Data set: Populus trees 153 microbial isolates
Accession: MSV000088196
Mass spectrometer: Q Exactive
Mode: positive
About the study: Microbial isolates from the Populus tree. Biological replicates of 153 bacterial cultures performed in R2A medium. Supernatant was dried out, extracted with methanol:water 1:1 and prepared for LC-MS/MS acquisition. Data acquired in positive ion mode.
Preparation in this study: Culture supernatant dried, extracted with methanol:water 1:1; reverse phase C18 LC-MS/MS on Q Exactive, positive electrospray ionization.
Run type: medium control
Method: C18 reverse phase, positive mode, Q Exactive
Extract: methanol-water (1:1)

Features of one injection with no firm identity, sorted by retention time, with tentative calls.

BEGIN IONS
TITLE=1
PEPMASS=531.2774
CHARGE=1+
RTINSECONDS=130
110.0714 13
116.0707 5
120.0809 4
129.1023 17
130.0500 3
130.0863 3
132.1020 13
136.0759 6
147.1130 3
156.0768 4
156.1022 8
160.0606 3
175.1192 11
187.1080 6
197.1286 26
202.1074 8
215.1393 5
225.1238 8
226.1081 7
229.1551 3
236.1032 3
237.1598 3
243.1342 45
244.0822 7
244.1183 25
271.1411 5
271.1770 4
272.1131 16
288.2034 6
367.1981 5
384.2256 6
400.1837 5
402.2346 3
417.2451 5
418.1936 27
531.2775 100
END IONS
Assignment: C22H39N6O9+; most likely C22H38N6O9 as [M+H]+. No structure assigned. A better scan would help confirm this. Confidence 0.82.
Annotated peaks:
  m/z 531.2775 C22H39N6O9+ (precursor)
  m/z 418.1936 C16H28N5O8+
  m/z 417.2451 C17H33N6O6+
  m/z 402.2346 C17H32N5O6+
  m/z 400.1837 C16H26N5O7+
  m/z 288.2034 C12H26N5O3+
  m/z 272.1131 C12H18NO6+
  m/z 271.1770 C12H23N4O3+
  m/z 271.1411 C11H19N4O4+
  m/z 244.1183 C11H18NO5+
  m/z 243.1342 C11H19N2O4+
  m/z 237.1598 C13H21N2O2+
  m/z 236.1032 C11H14N3O3+
  m/z 229.1551 C11H21N2O3+
  m/z 225.1238 C11H17N2O3+
  m/z 215.1393 C10H19N2O3+
  m/z 202.1074 C9H16NO4+
  m/z 197.1286 C10H17N2O2+
  m/z 187.1080 C8H15N2O3+
  m/z 175.1192 C6H15N4O2+
  m/z 160.0606 C6H10NO4+
  m/z 156.1022 C8H14NO2+
  m/z 156.0768 C6H10N3O2+
  m/z 147.1130 C6H15N2O2+
  m/z 132.1020 C6H14NO2+
  m/z 130.0863 C6H12NO2+
  m/z 130.0500 C5H8NO3+
  m/z 116.0707 C5H10NO2+
  m/z 110.0714 C5H8N3+

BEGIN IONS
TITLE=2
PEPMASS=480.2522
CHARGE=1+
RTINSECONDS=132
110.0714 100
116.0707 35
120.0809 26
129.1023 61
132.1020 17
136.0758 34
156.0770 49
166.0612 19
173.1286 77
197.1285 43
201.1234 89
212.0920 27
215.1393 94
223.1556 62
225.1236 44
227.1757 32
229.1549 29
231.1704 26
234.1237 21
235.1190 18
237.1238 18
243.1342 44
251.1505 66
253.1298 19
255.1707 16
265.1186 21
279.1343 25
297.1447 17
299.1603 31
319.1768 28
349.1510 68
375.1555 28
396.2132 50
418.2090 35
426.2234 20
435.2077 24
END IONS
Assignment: Low-mass fragments fit 173.1286 C8H17N2O2+, 156.0770 C6H10N3O2+, 132.1020 C6H14NO2+, 116.0707 C5H10NO2+, 110.0714 C5H8N3+. Possible markers: 110.0714 (histidine immonium).

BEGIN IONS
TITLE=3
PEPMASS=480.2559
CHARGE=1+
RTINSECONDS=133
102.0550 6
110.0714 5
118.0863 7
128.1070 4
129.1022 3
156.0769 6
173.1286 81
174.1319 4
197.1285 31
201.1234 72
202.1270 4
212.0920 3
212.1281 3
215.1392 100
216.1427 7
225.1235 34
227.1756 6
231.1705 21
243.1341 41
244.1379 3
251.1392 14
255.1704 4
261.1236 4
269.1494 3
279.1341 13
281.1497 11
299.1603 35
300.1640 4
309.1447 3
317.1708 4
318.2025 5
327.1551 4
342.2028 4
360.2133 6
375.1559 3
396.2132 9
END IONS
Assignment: C20H38N3O10+; most likely C20H37N3O10 as [M+H]+. No structure assigned. Confidence 0.85.
Annotated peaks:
  m/z 396.2132 C19H30N3O6+
  m/z 360.2133 C16H30N3O6+
  m/z 318.2025 C14H28N3O5+
  m/z 317.1708 C14H25N2O6+
  m/z 299.1603 C14H23N2O5+
  m/z 251.1392 C13H19N2O3+
  m/z 243.1341 C11H19N2O4+
  m/z 231.1705 C11H23N2O3+
  m/z 227.1756 C12H23N2O2+
  m/z 225.1235 C11H17N2O3+
  m/z 215.1392 C10H19N2O3+
  m/z 201.1234 C9H17N2O3+
  m/z 197.1285 C10H17N2O2+
  m/z 173.1286 C8H17N2O2+
  m/z 156.0769 C6H10N3O2+
  m/z 128.1070 C7H14NO+
  m/z 118.0863 C5H12NO2+
  m/z 110.0714 C5H8N3+
  m/z 102.0550 C4H8NO2+

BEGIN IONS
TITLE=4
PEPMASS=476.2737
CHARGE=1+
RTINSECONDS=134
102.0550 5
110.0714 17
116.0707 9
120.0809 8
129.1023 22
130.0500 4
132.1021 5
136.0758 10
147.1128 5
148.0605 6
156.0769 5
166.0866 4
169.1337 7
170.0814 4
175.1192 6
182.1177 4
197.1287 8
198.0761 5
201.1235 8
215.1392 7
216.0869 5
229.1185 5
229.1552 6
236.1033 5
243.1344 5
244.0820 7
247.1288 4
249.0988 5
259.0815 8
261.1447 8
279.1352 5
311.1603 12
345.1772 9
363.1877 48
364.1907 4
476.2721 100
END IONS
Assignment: Low-mass fragments fit 170.0814 C8H12NO3+, 169.1337 C9H17N2O+, 166.0866 C9H12NO2+, 156.0769 C6H10N3O2+, 148.0605 C5H10NO4+, 147.1128 C6H15N2O2+, 132.1021 C6H14NO2+, 130.0500 C5H8NO3+, 116.0707 C5H10NO2+, 110.0714 C5H8N3+, 102.0550 C4H8NO2+. Possible markers: 110.0714 (histidine immonium).

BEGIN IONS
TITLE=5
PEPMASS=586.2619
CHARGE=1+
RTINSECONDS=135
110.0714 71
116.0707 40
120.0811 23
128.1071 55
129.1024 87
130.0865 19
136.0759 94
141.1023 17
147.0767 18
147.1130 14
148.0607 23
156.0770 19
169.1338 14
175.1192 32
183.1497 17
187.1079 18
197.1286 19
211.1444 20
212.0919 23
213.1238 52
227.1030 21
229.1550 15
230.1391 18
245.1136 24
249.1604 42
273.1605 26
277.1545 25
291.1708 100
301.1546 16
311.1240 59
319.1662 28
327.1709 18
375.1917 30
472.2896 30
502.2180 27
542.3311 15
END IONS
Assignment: Tentative composition C26H40N3O12+. Confidence 0.55.
Annotated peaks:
  m/z 502.2180 C25H32N3O8+
  m/z 375.1917 C20H27N2O5+
  m/z 327.1709 C19H23N2O3+
  m/z 319.1662 C17H23N2O4+
  m/z 311.1240 C14H19N2O6+
  m/z 301.1546 C17H21N2O3+
  m/z 291.1708 C16H23N2O3+
  m/z 277.1545 C15H21N2O3+
  m/z 273.1605 C16H21N2O2+
  m/z 249.1604 C14H21N2O2+
  m/z 245.1136 C10H17N2O5+
  m/z 230.1391 C11H20NO4+
  m/z 229.1550 C11H21N2O3+
  m/z 227.1030 C10H15N2O4+
  m/z 213.1238 C10H17N2O3+
  m/z 212.0919 C10H14NO4+
  m/z 211.1444 C11H19N2O2+
  m/z 197.1286 C10H17N2O2+
  m/z 187.1079 C8H15N2O3+
  m/z 183.1497 C10H19N2O+
  m/z 169.1338 C9H17N2O+
  m/z 156.0770 C6H10N3O2+
  m/z 148.0607 C5H10NO4+
  m/z 147.1130 C6H15N2O2+
  m/z 147.0767 C5H11N2O3+
  m/z 141.1023 C7H13N2O+
  m/z 130.0865 C6H12NO2+
  m/z 128.1071 C7H14NO+
  m/z 116.0707 C5H10NO2+
  m/z 110.0714 C5H8N3+

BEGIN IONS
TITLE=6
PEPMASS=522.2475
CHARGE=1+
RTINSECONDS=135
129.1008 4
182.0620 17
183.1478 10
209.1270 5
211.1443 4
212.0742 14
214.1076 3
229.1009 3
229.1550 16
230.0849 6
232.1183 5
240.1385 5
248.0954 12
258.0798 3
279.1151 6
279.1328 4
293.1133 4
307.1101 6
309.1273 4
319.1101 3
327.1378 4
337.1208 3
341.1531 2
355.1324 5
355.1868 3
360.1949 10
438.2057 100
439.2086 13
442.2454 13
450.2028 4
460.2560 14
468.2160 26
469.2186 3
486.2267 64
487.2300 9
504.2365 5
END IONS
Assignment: Mass differences fit 2 H2O to 486.2267, 3 H2O to 468.2160.

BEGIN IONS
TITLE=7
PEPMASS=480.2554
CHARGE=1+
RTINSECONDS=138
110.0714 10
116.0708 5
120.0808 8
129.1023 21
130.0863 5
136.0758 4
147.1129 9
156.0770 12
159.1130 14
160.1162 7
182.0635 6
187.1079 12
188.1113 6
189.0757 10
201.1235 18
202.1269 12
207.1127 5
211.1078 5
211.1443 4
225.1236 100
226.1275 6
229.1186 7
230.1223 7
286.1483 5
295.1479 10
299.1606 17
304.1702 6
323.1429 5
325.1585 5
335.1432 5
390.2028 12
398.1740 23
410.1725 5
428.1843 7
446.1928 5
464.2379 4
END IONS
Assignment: C20H38N3O10+; most likely C20H37N3O10 as [M+H]+. No structure assigned. A better scan would help confirm this. Confidence 0.78.
Annotated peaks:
  m/z 390.2028 C20H28N3O5+
  m/z 299.1606 C14H23N2O5+
  m/z 229.1186 C10H17N2O4+
  m/z 225.1236 C11H17N2O3+
  m/z 211.1443 C11H19N2O2+
  m/z 211.1078 C10H15N2O3+
  m/z 207.1127 C11H15N2O2+
  m/z 201.1235 C9H17N2O3+
  m/z 189.0757 C8H13O5+
  m/z 187.1079 C8H15N2O3+
  m/z 159.1130 C7H15N2O2+
  m/z 156.0770 C6H10N3O2+
  m/z 147.1129 C6H15N2O2+
  m/z 130.0863 C6H12NO2+
  m/z 116.0708 C5H10NO2+
  m/z 110.0714 C5H8N3+

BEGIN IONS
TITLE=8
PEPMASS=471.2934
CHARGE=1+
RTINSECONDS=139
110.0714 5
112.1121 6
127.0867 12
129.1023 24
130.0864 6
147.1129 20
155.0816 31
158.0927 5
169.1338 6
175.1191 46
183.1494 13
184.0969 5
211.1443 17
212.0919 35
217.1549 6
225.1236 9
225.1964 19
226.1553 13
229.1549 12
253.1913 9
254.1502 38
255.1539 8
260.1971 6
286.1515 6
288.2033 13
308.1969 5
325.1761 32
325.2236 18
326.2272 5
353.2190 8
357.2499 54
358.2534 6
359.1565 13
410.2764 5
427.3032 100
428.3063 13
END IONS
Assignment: Formula candidates: C21H39N6O6+, score 0.11. Mass differences fit CO2 to 427.3032. Low-mass fragments fit 169.1338 C9H17N2O+, 155.0816 C7H11N2O2+, 147.1129 C6H15N2O2+, 130.0864 C6H12NO2+, 127.0867 C6H11N2O+, 112.1121 C7H14N+.

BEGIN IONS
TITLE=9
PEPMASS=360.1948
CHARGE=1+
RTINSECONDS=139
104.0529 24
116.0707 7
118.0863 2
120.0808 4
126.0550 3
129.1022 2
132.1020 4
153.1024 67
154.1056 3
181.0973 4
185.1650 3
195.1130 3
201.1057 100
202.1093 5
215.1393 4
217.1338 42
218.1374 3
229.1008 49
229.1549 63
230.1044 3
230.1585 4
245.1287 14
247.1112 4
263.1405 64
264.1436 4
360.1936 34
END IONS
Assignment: C16H30N3O4S+; most likely C16H29N3O4S as [M+H]+. No structure assigned. Confidence 0.85.
Annotated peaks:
  m/z 360.1936 C16H30N3O4S+ (precursor)
  m/z 245.1287 C14H17N2O2+
  m/z 229.1549 C11H21N2O3+
  m/z 229.1008 C10H17N2O2S+
  m/z 217.1338 C13H17N2O+
  m/z 201.1057 C9H17N2OS+
  m/z 181.0973 C9H13N2O2+
  m/z 153.1024 C8H13N2O+
  m/z 116.0707 C5H10NO2+
  m/z 104.0529 C4H10NS+

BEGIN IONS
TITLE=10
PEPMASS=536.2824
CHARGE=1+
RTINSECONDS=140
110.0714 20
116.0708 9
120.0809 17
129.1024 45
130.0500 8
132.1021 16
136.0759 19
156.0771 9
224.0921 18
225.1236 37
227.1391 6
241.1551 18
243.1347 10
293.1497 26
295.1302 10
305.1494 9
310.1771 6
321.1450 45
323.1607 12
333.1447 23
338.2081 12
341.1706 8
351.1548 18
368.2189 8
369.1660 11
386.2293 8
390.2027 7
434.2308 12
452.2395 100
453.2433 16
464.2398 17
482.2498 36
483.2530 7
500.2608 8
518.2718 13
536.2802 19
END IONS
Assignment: Formula candidates: C24H38N7O7+, score 0.22. Mass differences fit H2O to 518.2718, 3 H2O to 482.2498. Low-mass fragments fit 156.0771 C6H10N3O2+, 132.1021 C6H14NO2+, 130.0500 C5H8NO3+, 116.0708 C5H10NO2+, 110.0714 C5H8N3+. Possible markers: 110.0714 (histidine immonium).

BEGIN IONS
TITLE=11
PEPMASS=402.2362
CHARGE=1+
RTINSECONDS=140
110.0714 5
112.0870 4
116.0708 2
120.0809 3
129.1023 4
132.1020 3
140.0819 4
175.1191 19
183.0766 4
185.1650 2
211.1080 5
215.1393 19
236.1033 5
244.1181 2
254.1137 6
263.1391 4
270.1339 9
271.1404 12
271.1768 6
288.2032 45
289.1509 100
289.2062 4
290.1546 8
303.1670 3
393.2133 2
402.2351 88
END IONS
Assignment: Tentative composition C17H32N5O6+. Confidence 0.76.
Annotated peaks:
  m/z 402.2351 C17H32N5O6+ (precursor)
  m/z 289.1509 C11H21N4O5+
  m/z 288.2032 C12H26N5O3+
  m/z 271.1768 C12H23N4O3+
  m/z 271.1404 C11H19N4O4+
  m/z 270.1339 C13H20NO5+
  m/z 254.1137 C11H16N3O4+
  m/z 215.1393 C10H19N2O3+
  m/z 211.1080 C10H15N2O3+
  m/z 175.1191 C6H15N4O2+
  m/z 140.0819 C6H10N3O+
  m/z 112.0870 C5H10N3+
  m/z 110.0714 C5H8N3+

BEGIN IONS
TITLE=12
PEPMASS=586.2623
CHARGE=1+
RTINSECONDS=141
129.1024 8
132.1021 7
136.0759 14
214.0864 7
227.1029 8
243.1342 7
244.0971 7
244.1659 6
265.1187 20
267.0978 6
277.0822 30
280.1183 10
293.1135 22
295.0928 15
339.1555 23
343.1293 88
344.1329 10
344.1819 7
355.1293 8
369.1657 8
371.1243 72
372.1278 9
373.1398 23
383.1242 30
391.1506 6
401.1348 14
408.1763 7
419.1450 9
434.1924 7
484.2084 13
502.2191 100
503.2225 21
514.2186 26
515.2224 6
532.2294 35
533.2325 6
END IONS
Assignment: Mass differences fit 3 H2O to 532.2294. Low-mass fragments fit 132.1021 C6H14NO2+.

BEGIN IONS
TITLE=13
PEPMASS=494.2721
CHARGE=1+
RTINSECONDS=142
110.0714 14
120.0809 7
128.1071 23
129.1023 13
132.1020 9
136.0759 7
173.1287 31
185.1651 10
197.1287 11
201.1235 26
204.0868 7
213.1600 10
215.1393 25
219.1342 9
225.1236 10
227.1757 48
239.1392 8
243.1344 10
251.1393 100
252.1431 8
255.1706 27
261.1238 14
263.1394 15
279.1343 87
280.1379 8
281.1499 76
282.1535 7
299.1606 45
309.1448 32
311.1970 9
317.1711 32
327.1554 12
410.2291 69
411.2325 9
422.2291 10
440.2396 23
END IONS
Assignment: Mass differences fit 3 H2O to 440.2396. Low-mass fragments fit 173.1287 C8H17N2O2+, 132.1020 C6H14NO2+, 128.1071 C7H14NO+, 110.0714 C5H8N3+.

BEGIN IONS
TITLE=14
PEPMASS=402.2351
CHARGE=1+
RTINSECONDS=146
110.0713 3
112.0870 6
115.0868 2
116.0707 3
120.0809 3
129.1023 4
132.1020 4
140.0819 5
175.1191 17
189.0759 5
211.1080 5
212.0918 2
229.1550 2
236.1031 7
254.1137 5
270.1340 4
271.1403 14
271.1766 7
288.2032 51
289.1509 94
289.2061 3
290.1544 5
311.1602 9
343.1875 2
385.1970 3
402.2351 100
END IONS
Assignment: Tentative composition C17H32N5O6+. Confidence 0.76.
Annotated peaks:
  m/z 402.2351 C17H32N5O6+ (precursor)
  m/z 311.1602 C15H23N2O5+
  m/z 289.1509 C11H21N4O5+
  m/z 288.2032 C12H26N5O3+
  m/z 271.1766 C12H23N4O3+
  m/z 271.1403 C11H19N4O4+
  m/z 270.1340 C13H20NO5+
  m/z 254.1137 C11H16N3O4+
  m/z 211.1080 C10H15N2O3+
  m/z 189.0759 C8H13O5+
  m/z 175.1191 C6H15N4O2+
  m/z 140.0819 C6H10N3O+
  m/z 132.1020 C6H14NO2+
  m/z 112.0870 C5H10N3+

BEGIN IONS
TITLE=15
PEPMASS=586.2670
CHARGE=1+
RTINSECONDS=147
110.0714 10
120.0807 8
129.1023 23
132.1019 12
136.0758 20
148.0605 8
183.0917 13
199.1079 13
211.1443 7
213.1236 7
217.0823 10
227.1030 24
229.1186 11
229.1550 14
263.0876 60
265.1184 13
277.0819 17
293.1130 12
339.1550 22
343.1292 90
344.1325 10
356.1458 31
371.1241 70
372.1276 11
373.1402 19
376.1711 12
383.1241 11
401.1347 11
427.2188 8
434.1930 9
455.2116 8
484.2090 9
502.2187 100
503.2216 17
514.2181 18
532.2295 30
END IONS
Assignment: Low-mass fragments fit 148.0605 C5H10NO4+, 132.1019 C6H14NO2+, 110.0714 C5H8N3+.

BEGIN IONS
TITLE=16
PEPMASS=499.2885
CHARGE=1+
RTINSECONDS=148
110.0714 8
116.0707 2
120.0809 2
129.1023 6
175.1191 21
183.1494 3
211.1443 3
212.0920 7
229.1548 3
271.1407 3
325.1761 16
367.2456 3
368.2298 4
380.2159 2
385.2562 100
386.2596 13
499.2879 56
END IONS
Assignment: Tentative composition C22H39N6O7+. Confidence 0.55.
Annotated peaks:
  m/z 499.2879 C22H39N6O7+ (precursor)
  m/z 385.2562 C17H33N6O4+
  m/z 325.1761 C16H25N2O5+
  m/z 212.0920 C10H14NO4+
  m/z 175.1191 C6H15N4O2+
  m/z 110.0714 C5H8N3+
